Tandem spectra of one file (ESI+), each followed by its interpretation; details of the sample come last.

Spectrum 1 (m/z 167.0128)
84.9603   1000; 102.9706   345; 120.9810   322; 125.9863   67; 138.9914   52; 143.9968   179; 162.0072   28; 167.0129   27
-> Reads as inorganic or metal-containing ion. Eluted at 208 s.

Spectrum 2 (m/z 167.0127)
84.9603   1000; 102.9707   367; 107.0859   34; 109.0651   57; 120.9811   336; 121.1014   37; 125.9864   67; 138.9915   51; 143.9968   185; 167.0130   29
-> Reads as inorganic or metal-containing ion. Eluted at 231 s.

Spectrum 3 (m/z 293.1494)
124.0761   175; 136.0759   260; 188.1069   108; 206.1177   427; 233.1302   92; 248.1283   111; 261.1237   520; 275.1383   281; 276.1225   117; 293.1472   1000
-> Precursor loses NH3 to 276.1225, H2O to 275.1383, CH4O to 261.1237, CH3NO to 248.1283. Small ions: 136.0759 C8H10NO+, 124.0761 C7H10NO+. Often a marker: 136.0759 (tyrosine immonium); isomers are possible. Eluted at 260 s.

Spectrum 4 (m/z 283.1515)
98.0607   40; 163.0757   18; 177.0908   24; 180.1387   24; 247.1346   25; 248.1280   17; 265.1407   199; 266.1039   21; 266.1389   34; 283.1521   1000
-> C13H24NaO5+; most likely C13H24O5 as [M+Na]+. No structure assigned. This scan alone may not settle the call. Eluted at 222 s.
Fragment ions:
- 163.0757 C10H11O2+ (loss of C3H13NaO3)
- 177.0908 C11H13O2+ (loss of C2H11NaO3)
- 265.1407 C13H22NaO4+ (loss of H2O)
- 283.1521 C13H24NaO5+ precursor

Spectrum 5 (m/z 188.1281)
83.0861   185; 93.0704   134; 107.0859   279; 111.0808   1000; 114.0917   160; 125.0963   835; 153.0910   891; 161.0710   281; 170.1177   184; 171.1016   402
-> Composition C9H18NO3+; not identified further. This scan alone may not settle the call. Eluted at 244 s.
Fragment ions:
- 83.0861 C6H11+ (loss of C3H7NO3)
- 93.0704 C7H9+ (loss of C2H9NO3)
- 107.0859 C8H11+ (loss of CH7NO3)
- 111.0808 C7H11O+ (loss of C2H7NO2)
- 125.0963 C8H13O+ (loss of CH5NO2)
- 153.0910 C9H13O2+ (loss of H2O + NH3)
- 170.1177 C9H16NO2+ (loss of H2O)
- 171.1016 C9H15O3+ (loss of NH3)

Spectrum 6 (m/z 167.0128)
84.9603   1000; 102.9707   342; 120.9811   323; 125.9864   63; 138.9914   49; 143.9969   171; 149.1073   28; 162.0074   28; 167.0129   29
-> Reads as inorganic or metal-containing ion. Eluted at 203 s.

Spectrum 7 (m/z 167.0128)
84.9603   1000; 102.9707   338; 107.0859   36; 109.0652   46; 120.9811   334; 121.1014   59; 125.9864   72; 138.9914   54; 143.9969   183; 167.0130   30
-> Reads as inorganic or metal-containing ion. Eluted at 237 s.

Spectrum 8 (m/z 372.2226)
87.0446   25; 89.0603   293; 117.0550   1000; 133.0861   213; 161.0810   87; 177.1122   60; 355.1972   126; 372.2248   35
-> Likely COC(=O)COCCOCCOCCOCCOCCOCCO (C15H30O9, [M+NH4]+). Eluted at 239 s.
Possible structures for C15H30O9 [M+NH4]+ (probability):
- COC(=O)COCCOCCOCCOCCOCCOCCO, p=0.73
- O=C(O)CCOCCOCCOCCOCCOCCOCCO, p=0.05
- something else, p=0.22
Fragment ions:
- 89.0603 C4H9O2+ (*CCOCCO)
- 117.0550 C5H9O3+
- 133.0861 C6H13O3+ (*CCOCCOCCO)
- 161.0810 C7H13O4+
- 177.1122 C8H17O4+ (*CCOCCOCCOCCO)
- 355.1972 C15H31O9+ (loss of NH3)
- 372.2248 C15H34NO9+ precursor

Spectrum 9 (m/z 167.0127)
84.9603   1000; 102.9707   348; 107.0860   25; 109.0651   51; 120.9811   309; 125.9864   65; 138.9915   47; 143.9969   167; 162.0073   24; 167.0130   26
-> Reads as inorganic or metal-containing ion. Eluted at 224 s.

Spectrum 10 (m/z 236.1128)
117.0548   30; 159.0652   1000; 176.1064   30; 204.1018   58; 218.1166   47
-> Likely triacetin, CC(=O)OCC(COC(C)=O)OC(C)=O (C9H14O6, [M+NH4]+). Eluted at 209 s.
Possible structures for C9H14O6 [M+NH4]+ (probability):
- triacetin, CC(=O)OCC(COC(C)=O)OC(C)=O, p=0.80
- 1,1-diacetyloxypropan-2-yl acetate, CC(=O)OC(C)C(OC(C)=O)OC(C)=O, p=0.04
- something else, p=0.16
Fragment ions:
- 159.0652 C7H11O4+ (loss of C2H7NO2)

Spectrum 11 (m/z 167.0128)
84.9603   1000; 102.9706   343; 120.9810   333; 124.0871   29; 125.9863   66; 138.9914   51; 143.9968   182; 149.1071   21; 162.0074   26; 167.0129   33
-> Reads as inorganic or metal-containing ion. Eluted at 213 s.

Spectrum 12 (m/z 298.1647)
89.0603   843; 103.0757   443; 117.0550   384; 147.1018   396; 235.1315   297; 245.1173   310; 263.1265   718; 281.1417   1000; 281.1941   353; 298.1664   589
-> C15H24NO5+; most likely C15H20O5 as [M+NH4]+. No structure assigned. Eluted at 251 s.
Fragment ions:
- 89.0603 C4H9O2+
- 103.0757 C5H11O2+ (loss of C10H13NO3)
- 117.0550 C5H9O3+ (loss of C10H15NO2)
- 147.1018 C7H15O3+ (loss of C8H9NO2)
- 245.1173 C15H17O3+ (loss of 2 H2O + NH3)
- 298.1664 C15H24NO5+ precursor

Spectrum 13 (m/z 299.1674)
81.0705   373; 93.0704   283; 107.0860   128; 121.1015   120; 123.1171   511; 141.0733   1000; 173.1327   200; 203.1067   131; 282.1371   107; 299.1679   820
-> Small ions: 123.1171 C9H15+, 121.1015 C9H13+, 107.0860 C8H11+, 93.0704 C7H9+. Eluted at 256 s.

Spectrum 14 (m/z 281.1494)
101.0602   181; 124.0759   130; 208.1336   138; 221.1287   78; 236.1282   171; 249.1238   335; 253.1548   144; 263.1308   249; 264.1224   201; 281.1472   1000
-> Precursor loses NH3 to 264.1224, CO to 253.1548, CH4O to 249.1238, CH3NO to 236.1282. Small ions: 124.0759 C7H10NO+, 101.0602 C5H9O2+. Eluted at 228 s.

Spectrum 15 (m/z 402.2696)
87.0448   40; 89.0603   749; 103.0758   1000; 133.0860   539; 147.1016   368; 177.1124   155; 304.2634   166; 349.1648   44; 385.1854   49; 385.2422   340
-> Likely COCCOCCOCCOCCOCCOCCOCCOCCO (C17H36O9, [M+NH4]+). Eluted at 251 s.
Possible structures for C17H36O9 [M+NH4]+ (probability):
- COCCOCCOCCOCCOCCOCCOCCOCCO, p=0.75
- something else, p=0.25
Fragment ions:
- 89.0603 C4H9O2+
- 103.0758 C5H11O2+ (*CCOCCOC)
- 133.0860 C6H13O3+
- 147.1016 C7H15O3+ (*CCOCCOCCOC)
- 177.1124 C8H17O4+

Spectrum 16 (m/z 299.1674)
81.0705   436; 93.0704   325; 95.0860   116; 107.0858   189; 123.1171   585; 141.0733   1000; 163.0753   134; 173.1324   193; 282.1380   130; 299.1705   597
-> Best ion formula, uncertain: C15H24NO5+. The selected precursor is its M+1 isotope peak. Eluted at 250 s.

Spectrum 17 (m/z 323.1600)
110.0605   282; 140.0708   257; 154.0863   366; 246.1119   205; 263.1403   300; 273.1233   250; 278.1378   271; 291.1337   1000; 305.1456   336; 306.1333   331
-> Precursor loses NH3 to 306.1333, CH4O to 291.1337, C2H4O2 to 263.1403. Small ions: 154.0863 C8H12NO2+, 140.0708 C7H10NO2+, 110.0605 C6H8NO+. Eluted at 259 s.

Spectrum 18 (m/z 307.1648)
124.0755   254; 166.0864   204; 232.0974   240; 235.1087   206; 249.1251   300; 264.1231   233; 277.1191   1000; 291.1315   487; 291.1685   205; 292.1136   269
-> Best ion formula, uncertain: C16H23N2O4+. This scan alone may not settle the call. Eluted at 232 s.
Fragment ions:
- 124.0755 C7H10NO+ (loss of C9H13NO3)
- 166.0864 C9H12NO2+ (loss of C7H11NO2)
- 232.0974 C13H14NO3+ (loss of C3H9NO)
- 235.1087 C12H15N2O3+ (loss of C4H8O)
- 264.1231 C14H18NO4+ (loss of C2H5N)
- 277.1191 C14H17N2O4+ (loss of C2H6)

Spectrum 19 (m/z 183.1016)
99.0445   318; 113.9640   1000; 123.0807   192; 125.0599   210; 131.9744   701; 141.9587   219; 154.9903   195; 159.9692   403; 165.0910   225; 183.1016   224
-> Best ion formula, uncertain: C10H15O3+. Some main peaks are unassigned, so the spectrum may be mixed. Eluted at 192 s.

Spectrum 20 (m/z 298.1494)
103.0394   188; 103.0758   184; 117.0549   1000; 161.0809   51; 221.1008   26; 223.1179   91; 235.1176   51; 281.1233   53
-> Tentatively COC(=O)COCCOCCOCCOCC(=O)O (C11H20O8, [M+NH4]+). Eluted at 196 s.
Possible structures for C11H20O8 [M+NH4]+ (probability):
- COC(=O)COCCOCCOCCOCC(=O)O, p=0.57
- something else, p=0.43
Fragment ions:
- 103.0394 C4H7O3+ (loss of C7H17NO5)
- 103.0758 C5H11O2+ (loss of C6H13NO6)
- 117.0549 C5H9O3+ (loss of C6H15NO5)
- 161.0809 C7H13O4+ (loss of C4H11NO4)
- 223.1179 C9H19O6+ (loss of C2H5NO2)
- 235.1176 C10H19O6+ (loss of CH5NO2)
- 281.1233 C11H21O8+ (loss of NH3)

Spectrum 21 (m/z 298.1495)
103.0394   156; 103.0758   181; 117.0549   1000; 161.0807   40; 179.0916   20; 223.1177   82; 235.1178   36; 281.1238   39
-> Tentatively COC(=O)COCCOCCOCCOCC(=O)O (C11H20O8, [M+NH4]+). Eluted at 201 s.
Possible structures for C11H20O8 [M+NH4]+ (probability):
- COC(=O)COCCOCCOCCOCC(=O)O, p=0.57
- something else, p=0.43
Fragment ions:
- 103.0394 C4H7O3+ (loss of C7H17NO5)
- 103.0758 C5H11O2+ (loss of C6H13NO6)
- 117.0549 C5H9O3+ (loss of C6H15NO5)
- 161.0807 C7H13O4+ (loss of C4H11NO4)
- 223.1177 C9H19O6+ (loss of C2H5NO2)

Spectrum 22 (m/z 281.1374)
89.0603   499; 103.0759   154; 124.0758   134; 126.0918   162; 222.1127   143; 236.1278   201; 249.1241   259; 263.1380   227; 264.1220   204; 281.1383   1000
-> Small ions: 126.0918 C7H12NO+, 124.0758 C7H10NO+, 103.0759 C5H11O2+, 89.0603 C4H9O2+. Often a marker: 89.0603 (polyethylene glycol unit); isomers are possible. Eluted at 250 s.

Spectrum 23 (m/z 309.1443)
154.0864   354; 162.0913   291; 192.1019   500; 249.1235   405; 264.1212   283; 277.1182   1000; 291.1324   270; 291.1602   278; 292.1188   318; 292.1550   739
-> Precursor loses NH3 to 292.1188, CH4O to 277.1182, C2H4O2 to 249.1235. Small ions: 162.0913 C10H12NO+, 154.0864 C8H12NO2+. Eluted at 248 s.

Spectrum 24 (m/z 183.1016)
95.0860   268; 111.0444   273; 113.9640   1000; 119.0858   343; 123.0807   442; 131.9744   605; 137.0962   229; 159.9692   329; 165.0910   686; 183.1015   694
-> C10H15O3+; most likely C10H14O3 as [M+H]+. No structure assigned. Eluted at 246 s.
Fragment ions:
- 95.0860 C7H11+ (loss of C3H4O3)
- 111.0444 C6H7O2+ (loss of C4H8O)
- 119.0858 C9H11+ (loss of CH2O2 + H2O)
- 123.0807 C8H11O+ (loss of C2H4O2)
- 137.0962 C9H13O+ (loss of CH2O2)
- 165.0910 C10H13O2+ (loss of H2O)
- 183.1015 C10H15O3+ precursor

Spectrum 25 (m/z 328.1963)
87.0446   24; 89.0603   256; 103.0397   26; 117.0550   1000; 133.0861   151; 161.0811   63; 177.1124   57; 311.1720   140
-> Likely COC(=O)COCCOCCOCCOCCOCCO (C13H26O8, [M+NH4]+). Likely class: Carboxylic acids and derivatives. Eluted at 218 s.
Possible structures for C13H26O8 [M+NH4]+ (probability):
- COC(=O)COCCOCCOCCOCCOCCO, p=0.73
- something else, p=0.27
Fragment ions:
- 89.0603 C4H9O2+ (*CCOCCO)
- 117.0550 C5H9O3+
- 133.0861 C6H13O3+ (*CCOCCOCCO)
- 161.0811 C7H13O4+ (loss of C6H17NO4)
- 177.1124 C8H17O4+ (*CCOCCOCCOCCO)

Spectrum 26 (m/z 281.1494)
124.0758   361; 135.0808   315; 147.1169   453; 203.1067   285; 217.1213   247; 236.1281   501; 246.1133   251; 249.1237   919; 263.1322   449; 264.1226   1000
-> Best ion formula, uncertain: C14H21N2O4+. This scan alone may not settle the call. Eluted at 238 s.
Fragment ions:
- 124.0758 C7H10NO+ (loss of C7H11NO3)
- 135.0808 C9H11O+ (loss of C5H10N2O3)
- 147.1169 C11H15+ (loss of C3H6N2O4)
- 203.1067 C13H15O2+ (loss of CH6N2O2)
- 236.1281 C13H18NO3+ (loss of CH3NO)
- 246.1133 C14H16NO3+ (loss of H2O + NH3)
- 249.1237 C13H17N2O3+ (loss of CH4O)
- 264.1226 C14H18NO4+ (loss of NH3)

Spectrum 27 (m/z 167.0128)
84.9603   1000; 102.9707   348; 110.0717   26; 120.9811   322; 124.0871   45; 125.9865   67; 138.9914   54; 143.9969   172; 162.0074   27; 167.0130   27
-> Reads as inorganic or metal-containing ion. Eluted at 219 s.

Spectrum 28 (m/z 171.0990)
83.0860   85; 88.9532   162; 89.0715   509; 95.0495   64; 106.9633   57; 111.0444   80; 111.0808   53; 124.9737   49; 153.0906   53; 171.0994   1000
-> Best ion formula, uncertain: C7H16NaO3+. Another ion of the same compound would help confirm this. Eluted at 189 s.

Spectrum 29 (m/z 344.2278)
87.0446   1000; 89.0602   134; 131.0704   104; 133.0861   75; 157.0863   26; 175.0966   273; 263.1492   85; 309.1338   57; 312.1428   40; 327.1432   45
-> Tentatively heptaethylene glycol, OCCOCCOCCOCCOCCOCCOCCO (C14H30O8, [M+NH4]+). Eluted at 238 s.
Possible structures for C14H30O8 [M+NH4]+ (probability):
- heptaethylene glycol, OCCOCCOCCOCCOCCOCCOCCO, p=0.67
- something else, p=0.33
Fragment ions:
- 87.0446 C4H7O2+
- 89.0602 C4H9O2+
- 131.0704 C6H11O3+
- 133.0861 C6H13O3+
- 175.0966 C8H15O4+ (loss of C6H19NO4)
- 263.1492 C12H23O6+ (loss of C2H11NO2)

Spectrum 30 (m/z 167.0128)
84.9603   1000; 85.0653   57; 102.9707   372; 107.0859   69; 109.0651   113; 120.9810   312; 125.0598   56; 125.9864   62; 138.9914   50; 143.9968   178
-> Reads as inorganic or metal-containing ion. This scan alone may not settle the call. Eluted at 249 s.

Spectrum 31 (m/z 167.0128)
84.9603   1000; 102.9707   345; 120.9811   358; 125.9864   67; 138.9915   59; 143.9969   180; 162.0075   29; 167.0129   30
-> Reads as inorganic or metal-containing ion. Eluted at 187 s.

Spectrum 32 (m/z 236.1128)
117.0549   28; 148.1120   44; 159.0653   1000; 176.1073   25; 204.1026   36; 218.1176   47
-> Likely triacetin, CC(=O)OCC(COC(C)=O)OC(C)=O (C9H14O6, [M+NH4]+). Eluted at 220 s.
Possible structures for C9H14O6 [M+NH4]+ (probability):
- triacetin, CC(=O)OCC(COC(C)=O)OC(C)=O, p=0.80
- 1,1-diacetyloxypropan-2-yl acetate, CC(=O)OC(C)C(OC(C)=O)OC(C)=O, p=0.04
- something else, p=0.16
Fragment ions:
- 159.0653 C7H11O4+ (loss of C2H7NO2)

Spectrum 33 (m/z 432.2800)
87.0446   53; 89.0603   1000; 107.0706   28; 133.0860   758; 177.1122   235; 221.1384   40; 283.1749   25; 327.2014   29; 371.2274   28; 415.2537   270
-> Likely Nonaethylene glycol, OCCOCCOCCOCCOCCOCCOCCOCCOCCO (C18H38O10, [M+NH4]+). Eluted at 232 s.
Possible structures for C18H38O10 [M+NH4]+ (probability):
- Nonaethylene glycol, OCCOCCOCCOCCOCCOCCOCCOCCOCCO, p=0.88
- something else, p=0.12
Fragment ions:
- 87.0446 C4H7O2+
- 89.0603 C4H9O2+ (*CCOCCO)
- 133.0860 C6H13O3+ (*CCOCCOCCO)
- 177.1122 C8H17O4+ (*CCOCCOCCOCCO)
- 221.1384 C10H21O5+ (*CCOCCOCCOCCOCCO)
- 415.2537 C18H39O10+ (loss of NH3)

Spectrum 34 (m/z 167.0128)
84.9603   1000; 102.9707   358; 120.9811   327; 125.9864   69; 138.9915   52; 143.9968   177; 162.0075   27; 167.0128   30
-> Reads as inorganic or metal-containing ion. Eluted at 192 s.

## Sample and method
Source given for the study: environmental samples
Acquired on: Q Exactive
Method: acidic mobile phase
Setting: surface seawater, pier
Material: seawater dissolved organic matter
Project: 2D-DOM I
